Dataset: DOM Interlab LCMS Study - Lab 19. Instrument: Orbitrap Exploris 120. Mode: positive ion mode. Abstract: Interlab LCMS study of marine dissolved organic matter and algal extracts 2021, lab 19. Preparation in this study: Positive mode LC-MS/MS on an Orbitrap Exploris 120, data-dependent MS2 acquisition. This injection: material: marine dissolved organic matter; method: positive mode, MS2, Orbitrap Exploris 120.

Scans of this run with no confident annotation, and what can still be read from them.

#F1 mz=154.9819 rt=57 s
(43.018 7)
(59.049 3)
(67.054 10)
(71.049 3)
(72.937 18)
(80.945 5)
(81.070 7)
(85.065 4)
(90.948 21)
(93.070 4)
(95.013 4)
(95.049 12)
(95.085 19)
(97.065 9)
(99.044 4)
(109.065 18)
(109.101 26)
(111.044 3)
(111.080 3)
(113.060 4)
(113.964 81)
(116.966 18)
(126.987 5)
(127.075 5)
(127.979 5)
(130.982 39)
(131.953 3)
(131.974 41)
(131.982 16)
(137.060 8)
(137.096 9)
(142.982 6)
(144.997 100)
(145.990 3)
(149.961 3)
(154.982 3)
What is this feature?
Reads as chromium adduct ion (CrC7H5N+).

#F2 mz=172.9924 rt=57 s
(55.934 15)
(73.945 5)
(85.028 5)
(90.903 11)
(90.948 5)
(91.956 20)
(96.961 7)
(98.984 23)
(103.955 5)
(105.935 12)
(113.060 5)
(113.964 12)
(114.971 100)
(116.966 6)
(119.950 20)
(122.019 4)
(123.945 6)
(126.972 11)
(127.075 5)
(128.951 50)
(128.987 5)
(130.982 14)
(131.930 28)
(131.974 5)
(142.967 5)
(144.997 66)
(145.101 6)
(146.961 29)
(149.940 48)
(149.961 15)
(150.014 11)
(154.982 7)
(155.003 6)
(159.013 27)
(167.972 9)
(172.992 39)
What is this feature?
Likely inorganic or metal-containing ion.

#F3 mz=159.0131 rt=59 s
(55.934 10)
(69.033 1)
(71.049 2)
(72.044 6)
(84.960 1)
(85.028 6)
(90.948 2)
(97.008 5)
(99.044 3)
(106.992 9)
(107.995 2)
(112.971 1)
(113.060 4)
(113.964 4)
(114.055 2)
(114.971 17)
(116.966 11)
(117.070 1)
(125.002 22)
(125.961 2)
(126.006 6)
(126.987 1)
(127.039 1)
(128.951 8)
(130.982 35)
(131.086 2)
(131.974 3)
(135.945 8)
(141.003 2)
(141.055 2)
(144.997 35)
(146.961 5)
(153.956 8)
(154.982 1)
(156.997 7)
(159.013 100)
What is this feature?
Likely inorganic or metal-containing ion. A better scan would help confirm this.

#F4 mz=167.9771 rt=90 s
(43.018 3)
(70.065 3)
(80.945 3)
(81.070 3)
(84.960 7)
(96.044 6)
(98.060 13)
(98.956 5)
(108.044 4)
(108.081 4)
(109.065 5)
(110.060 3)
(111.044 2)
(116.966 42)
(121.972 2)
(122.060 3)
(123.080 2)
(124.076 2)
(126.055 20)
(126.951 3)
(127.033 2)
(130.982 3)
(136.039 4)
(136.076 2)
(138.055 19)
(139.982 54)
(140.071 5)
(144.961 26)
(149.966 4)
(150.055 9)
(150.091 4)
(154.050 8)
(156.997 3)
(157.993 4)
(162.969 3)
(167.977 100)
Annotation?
Neutral losses: CO to 139.982. No confident formula. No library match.

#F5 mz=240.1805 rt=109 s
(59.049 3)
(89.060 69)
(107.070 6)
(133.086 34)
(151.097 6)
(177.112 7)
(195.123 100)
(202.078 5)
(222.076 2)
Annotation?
Likely 3,6,9,12-Tetraoxatetradecan-1-ol, CCOCCOCCOCCOCCO (C10H22O5, [M+NH4]+). Class: Organooxygen compounds.
Chance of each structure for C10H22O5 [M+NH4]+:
- 3,6,9,12-Tetraoxatetradecan-1-ol, CCOCCOCCOCCOCCO (73%)
- other (27%)
Assigned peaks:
- 89.060 C4H9O2+
- 107.070 C4H11O3+
- 151.097 C6H15O4+
- 177.112 C8H17O4+
- 195.123 C8H19O5+

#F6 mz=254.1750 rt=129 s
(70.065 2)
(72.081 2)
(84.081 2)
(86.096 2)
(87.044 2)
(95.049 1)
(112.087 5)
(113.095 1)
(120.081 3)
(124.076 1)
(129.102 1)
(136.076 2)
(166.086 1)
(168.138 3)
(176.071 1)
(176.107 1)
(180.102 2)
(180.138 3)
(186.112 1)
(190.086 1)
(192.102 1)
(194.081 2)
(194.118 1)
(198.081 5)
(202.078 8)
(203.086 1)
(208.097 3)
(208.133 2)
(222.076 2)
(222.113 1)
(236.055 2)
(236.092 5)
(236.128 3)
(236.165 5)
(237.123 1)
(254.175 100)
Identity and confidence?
Tentative composition C14H24NO3+.

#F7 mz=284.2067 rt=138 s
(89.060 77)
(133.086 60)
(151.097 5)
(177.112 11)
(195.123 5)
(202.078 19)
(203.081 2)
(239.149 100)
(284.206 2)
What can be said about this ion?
[M+NH4]+ of C12H26O6; best candidate, uncertain: 3,6,9,12,15-Pentaoxaheptadecan-1-ol, CCOCCOCCOCCOCCOCCO. Class: Organooxygen compounds.
Chance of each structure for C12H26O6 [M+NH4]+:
- 3,6,9,12,15-Pentaoxaheptadecan-1-ol, CCOCCOCCOCCOCCOCCO (54%)
- other (46%)
Assigned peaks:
- 89.060 C4H9O2+
- 133.086 C6H13O3+
- 151.097 C6H15O4+
- 195.123 C8H19O5+
- 239.149 C10H23O6+
- 284.206 C12H30NO6+ (precursor)

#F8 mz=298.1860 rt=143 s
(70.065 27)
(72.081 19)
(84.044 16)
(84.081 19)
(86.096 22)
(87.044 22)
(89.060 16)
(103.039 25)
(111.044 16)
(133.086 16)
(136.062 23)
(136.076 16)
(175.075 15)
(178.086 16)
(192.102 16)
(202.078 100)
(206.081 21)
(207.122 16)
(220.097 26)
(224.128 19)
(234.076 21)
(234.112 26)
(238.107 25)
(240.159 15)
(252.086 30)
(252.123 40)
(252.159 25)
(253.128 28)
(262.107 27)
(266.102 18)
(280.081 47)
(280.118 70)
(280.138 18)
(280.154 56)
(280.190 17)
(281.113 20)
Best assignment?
Composition C12H28NO7+; not identified further. A better scan would help confirm this.

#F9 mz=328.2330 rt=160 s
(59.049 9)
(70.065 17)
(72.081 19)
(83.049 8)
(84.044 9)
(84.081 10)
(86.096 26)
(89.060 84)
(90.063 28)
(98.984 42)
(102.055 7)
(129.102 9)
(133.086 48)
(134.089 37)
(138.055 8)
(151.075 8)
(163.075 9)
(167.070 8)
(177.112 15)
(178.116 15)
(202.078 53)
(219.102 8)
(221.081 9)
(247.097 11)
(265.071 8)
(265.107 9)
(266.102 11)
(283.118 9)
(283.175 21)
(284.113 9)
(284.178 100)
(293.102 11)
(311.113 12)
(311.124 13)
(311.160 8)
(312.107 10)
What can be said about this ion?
Tentative composition C14H34NO7+. A better scan would help confirm this. Much of the strong signal is not assigned to this ion.

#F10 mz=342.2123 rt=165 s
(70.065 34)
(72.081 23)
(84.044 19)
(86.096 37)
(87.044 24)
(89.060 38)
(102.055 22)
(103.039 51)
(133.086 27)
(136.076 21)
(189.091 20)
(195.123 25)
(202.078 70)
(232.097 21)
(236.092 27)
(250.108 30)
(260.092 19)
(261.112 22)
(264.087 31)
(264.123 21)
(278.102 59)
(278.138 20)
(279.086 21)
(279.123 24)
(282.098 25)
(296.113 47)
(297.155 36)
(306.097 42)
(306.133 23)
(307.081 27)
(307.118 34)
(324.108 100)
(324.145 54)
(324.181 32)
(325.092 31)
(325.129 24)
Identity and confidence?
Composition C14H32NO8+; not identified further. A better scan would help confirm this.

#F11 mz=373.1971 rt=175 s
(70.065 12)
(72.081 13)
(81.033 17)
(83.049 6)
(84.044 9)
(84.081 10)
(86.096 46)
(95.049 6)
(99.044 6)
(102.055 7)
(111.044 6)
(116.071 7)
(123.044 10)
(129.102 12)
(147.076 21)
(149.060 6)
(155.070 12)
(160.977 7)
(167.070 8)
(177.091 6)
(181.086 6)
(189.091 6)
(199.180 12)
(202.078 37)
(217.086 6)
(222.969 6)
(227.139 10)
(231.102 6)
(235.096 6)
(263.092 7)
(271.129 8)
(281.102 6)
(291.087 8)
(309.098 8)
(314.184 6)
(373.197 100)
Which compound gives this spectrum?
Neutral losses: C6H10O4 to 227.139. Low-mass fragments fit 167.070 C9H11O3+, 155.070 C8H11O3+, 147.076 C5H11N2O3+, 129.102 C6H13N2O+, 123.044 C7H7O2+, 116.071 C5H10NO2+, 111.044 C6H7O2+, 102.055 C4H8NO2+, 99.044 C5H7O2+, 95.049 C6H7O+, 86.096 C5H12N+, 84.081 C5H10N+, 84.044 C4H6NO+, 83.049 C5H7O+, 81.033 C5H5O+, 72.081 C4H10N+, 70.065 C4H8N+. Possible markers: 86.096 (leucine or isoleucine immonium), 84.081 (lysine or pipecolate immonium), 84.044 (glutamate or glutamine fragment). No confident formula. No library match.

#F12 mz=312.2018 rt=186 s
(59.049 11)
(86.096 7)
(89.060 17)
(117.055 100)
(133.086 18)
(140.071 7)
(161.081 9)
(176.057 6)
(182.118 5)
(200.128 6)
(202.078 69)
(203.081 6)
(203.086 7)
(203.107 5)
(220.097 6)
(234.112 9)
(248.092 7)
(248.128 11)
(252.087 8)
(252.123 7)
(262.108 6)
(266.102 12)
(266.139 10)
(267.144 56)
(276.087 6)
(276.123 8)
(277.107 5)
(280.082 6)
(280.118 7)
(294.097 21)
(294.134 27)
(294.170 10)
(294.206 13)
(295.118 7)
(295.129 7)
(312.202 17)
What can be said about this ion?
Ion C13H30NO7+, likely [M+NH4]+ of C13H26O7; structure open.
Assigned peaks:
- 59.049 C3H7O+
- 89.060 C4H9O2+
- 117.055 C5H9O3+
- 133.086 C6H13O3+
- 161.081 C7H13O4+
- 182.118 C10H16NO2+
- 200.128 C10H18NO3+
- 267.144 C11H23O7+
- 312.202 C13H30NO7+ (precursor)

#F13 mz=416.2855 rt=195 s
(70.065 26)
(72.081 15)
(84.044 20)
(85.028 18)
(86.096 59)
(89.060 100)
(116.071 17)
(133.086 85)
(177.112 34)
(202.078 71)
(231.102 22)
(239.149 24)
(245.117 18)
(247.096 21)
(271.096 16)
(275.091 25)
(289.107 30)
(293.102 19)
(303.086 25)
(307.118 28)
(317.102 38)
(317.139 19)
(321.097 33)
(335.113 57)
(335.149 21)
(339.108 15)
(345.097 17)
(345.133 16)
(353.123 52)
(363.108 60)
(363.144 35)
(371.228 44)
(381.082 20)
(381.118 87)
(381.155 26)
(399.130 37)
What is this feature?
Tentative composition C18H42NO9+. A better scan would help confirm this.

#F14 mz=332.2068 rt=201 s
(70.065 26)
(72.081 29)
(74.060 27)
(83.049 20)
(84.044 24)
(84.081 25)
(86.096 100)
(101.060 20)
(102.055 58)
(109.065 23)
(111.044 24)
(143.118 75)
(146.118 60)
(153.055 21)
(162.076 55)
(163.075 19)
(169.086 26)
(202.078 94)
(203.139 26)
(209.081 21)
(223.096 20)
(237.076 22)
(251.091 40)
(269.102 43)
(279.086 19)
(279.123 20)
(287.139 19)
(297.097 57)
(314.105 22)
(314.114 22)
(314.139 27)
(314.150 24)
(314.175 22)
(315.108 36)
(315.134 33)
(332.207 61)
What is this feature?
Low-mass fragments fit 169.086 C9H13O3+, 162.076 C6H12NO4+, 146.118 C7H16NO2+, 143.118 C7H15N2O+, 111.044 C6H7O2+, 109.065 C7H9O+, 102.055 C4H8NO2+, 101.060 C5H9O2+, 86.096 C5H12N+, 84.081 C5H10N+, 84.044 C4H6NO+, 83.049 C5H7O+, 74.060 C3H8NO+, 72.081 C4H10N+, 70.065 C4H8N+. Possible markers: 86.096 (leucine or isoleucine immonium), 84.081 (lysine or pipecolate immonium), 84.044 (glutamate or glutamine fragment). No confident formula. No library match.

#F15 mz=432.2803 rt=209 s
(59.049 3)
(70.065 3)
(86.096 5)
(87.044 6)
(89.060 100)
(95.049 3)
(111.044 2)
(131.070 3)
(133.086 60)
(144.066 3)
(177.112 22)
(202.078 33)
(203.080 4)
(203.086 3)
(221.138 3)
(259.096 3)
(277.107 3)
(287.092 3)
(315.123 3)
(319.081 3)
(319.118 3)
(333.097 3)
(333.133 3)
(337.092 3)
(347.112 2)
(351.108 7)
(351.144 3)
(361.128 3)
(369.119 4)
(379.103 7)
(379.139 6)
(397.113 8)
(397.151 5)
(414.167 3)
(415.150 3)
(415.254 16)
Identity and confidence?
Likely Nonaethylene glycol, OCCOCCOCCOCCOCCOCCOCCOCCOCCO (C18H38O10, [M+NH4]+). Class: Organooxygen compounds.
Chance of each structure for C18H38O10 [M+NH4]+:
- Nonaethylene glycol, OCCOCCOCCOCCOCCOCCOCCOCCOCCO (83%)
- other (17%)
Assigned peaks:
- 87.044 C4H7O2+
- 89.060 C4H9O2+
- 133.086 C6H13O3+
- 177.112 C8H17O4+
- 415.254 C18H39O10+

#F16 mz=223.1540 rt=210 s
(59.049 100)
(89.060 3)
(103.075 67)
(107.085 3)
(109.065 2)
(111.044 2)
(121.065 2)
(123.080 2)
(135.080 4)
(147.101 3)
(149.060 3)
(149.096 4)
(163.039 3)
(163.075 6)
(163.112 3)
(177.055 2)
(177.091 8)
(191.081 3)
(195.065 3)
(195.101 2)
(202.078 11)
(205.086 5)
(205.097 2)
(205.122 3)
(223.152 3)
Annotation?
[M+H]+ of C10H22O5; best candidate, uncertain: Tetraglyme, COCCOCCOCCOCCOC. Class: Organooxygen compounds.
Chance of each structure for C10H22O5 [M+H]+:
- Tetraglyme, COCCOCCOCCOCCOC (63%)
- other (37%)
Assigned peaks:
- 59.049 C3H7O+
- 103.075 C5H11O2+
- 135.080 C9H11O+
- 223.152 C10H23O5+ (precursor)
